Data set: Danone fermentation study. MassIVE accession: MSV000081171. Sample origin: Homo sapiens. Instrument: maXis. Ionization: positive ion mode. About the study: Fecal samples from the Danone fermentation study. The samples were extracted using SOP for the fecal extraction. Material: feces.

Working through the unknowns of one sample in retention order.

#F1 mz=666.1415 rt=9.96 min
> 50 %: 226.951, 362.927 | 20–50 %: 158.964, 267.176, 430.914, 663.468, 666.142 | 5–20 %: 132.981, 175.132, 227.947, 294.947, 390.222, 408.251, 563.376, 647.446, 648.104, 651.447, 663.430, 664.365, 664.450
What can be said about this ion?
Reads as inorganic or metal-containing ion. A better scan would help confirm this.

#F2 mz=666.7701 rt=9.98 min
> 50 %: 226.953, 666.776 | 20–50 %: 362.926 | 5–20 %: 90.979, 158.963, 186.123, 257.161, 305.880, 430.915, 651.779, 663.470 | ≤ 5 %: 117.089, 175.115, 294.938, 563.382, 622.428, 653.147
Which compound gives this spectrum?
Reads as inorganic or metal-containing ion.

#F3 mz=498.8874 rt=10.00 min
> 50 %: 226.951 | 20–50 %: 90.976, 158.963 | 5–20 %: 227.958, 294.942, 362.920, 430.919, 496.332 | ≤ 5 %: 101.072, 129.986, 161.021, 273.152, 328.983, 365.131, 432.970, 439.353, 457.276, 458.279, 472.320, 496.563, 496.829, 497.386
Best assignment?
Reads as inorganic or metal-containing ion.

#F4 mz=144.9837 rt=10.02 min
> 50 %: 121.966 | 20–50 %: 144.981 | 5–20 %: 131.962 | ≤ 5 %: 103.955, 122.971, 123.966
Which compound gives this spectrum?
Best ion formula, uncertain: C5H2N2NaS+. A better scan would help confirm this. Much of the strong signal is not assigned to this ion.

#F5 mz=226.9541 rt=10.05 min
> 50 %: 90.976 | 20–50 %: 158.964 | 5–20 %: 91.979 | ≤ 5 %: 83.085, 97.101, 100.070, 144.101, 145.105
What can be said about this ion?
Reads as salt cluster ion (C3HO4F3Na3+).

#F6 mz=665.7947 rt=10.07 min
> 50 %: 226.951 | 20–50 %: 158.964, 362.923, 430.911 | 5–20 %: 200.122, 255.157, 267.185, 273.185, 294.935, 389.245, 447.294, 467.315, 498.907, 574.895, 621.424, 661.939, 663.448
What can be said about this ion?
Reads as inorganic or metal-containing ion.

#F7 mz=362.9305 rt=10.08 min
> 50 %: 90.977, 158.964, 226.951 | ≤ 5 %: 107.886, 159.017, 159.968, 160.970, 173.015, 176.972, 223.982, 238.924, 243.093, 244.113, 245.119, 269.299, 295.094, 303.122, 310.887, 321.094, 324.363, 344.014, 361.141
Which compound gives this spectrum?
Reads as inorganic or metal-containing ion.

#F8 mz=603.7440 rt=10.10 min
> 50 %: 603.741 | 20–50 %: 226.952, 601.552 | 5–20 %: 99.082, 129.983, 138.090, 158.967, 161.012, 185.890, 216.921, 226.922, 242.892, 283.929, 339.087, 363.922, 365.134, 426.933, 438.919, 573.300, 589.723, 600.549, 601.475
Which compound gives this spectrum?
Reads as inorganic or metal-containing ion.

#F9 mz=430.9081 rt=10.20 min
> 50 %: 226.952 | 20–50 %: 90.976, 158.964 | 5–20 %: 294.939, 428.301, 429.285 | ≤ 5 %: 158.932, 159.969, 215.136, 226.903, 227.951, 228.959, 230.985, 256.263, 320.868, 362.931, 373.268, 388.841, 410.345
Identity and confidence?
Reads as inorganic or metal-containing ion.

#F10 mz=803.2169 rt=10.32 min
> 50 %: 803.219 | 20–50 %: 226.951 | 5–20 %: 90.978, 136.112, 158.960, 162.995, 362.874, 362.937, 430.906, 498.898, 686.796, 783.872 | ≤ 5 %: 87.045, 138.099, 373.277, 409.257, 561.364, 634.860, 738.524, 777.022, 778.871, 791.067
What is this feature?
Small ions: 136.112 C9H14N+, 87.045 C4H7O2+.

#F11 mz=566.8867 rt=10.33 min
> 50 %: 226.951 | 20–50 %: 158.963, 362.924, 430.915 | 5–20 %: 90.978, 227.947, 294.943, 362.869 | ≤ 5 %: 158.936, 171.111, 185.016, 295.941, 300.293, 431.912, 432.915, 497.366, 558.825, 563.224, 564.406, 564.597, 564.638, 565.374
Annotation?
Reads as inorganic or metal-containing ion.

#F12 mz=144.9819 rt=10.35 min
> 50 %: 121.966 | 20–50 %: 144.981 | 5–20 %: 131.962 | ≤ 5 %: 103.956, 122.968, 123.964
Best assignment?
Reads as inorganic or metal-containing ion.

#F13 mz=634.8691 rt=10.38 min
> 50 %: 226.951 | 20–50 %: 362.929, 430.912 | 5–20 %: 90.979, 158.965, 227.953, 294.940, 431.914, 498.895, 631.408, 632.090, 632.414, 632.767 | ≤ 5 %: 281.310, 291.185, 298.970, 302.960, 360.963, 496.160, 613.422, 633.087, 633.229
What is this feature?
Reads as inorganic or metal-containing ion.

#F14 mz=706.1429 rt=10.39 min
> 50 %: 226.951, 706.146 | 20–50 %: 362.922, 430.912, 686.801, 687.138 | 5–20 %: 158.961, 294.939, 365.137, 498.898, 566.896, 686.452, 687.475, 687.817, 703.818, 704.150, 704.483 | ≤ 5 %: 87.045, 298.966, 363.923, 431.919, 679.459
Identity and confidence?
Small ions: 87.045 C4H7O2+.

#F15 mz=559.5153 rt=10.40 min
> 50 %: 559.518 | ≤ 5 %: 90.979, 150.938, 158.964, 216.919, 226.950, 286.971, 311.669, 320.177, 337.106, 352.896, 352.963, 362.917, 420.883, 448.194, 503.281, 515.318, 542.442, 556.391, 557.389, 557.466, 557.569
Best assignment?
The ion is C34H68N2NaO2+. This ion alone may not settle the call.

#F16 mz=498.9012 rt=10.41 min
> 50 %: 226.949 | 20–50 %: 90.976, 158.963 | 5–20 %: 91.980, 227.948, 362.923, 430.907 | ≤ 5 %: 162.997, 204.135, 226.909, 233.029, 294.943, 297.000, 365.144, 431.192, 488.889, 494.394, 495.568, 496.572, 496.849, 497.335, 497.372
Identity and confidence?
Reads as inorganic or metal-containing ion.

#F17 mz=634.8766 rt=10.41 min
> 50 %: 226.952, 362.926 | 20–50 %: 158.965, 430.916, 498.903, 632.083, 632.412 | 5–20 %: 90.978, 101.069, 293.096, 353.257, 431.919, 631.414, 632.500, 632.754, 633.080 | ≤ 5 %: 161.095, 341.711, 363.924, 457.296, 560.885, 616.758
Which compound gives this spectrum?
Reads as inorganic or metal-containing ion.

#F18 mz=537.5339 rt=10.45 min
> 50 %: 282.279 [C18H36NO+], 537.534 [precursor] | 20–50 %: 281.297, 283.281, 299.305 [C18H39N2O+] | ≤ 5 %: 90.977, 101.070, 129.985, 158.963, 165.091, 200.953, 226.950, 253.268, 265.965, 270.982, 284.284, 300.307, 336.918, 402.955, 534.395, 535.301, 535.347
What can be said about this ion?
Tentatively N-[2-(hexadecanoylamino)ethyl]hexadecanamide, CCCCCCCCCCCCCCCC(=O)NCCNC(=O)CCCCCCCCCCCCCCC or a related isomer (C34H68N2O2, [M+H]+). A better scan would help confirm this.
Possible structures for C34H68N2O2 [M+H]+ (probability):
- N-[2-(hexadecanoylamino)ethyl]hexadecanamide, CCCCCCCCCCCCCCCC(=O)NCCNC(=O)CCCCCCCCCCCCCCC, p=70%
- not listed, p=30%

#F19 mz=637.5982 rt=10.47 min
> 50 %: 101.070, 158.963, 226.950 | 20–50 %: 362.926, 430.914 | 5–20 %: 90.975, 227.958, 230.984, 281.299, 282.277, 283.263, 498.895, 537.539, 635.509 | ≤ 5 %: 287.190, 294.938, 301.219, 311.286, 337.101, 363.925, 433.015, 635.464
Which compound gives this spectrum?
Reads as inorganic or metal-containing ion.

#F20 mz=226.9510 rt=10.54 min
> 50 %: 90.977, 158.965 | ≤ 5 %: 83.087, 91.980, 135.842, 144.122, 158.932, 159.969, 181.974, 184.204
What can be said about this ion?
Reads as salt cluster ion (C3H3O6Na4+).

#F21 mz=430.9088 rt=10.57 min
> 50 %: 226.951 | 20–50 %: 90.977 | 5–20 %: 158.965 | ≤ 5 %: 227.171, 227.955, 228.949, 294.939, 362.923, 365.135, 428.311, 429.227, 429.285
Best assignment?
Reads as inorganic or metal-containing ion.

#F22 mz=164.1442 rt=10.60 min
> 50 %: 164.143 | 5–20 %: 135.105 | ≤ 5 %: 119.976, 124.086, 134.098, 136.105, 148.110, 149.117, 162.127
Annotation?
Small ions: 162.127 C11H16N+.
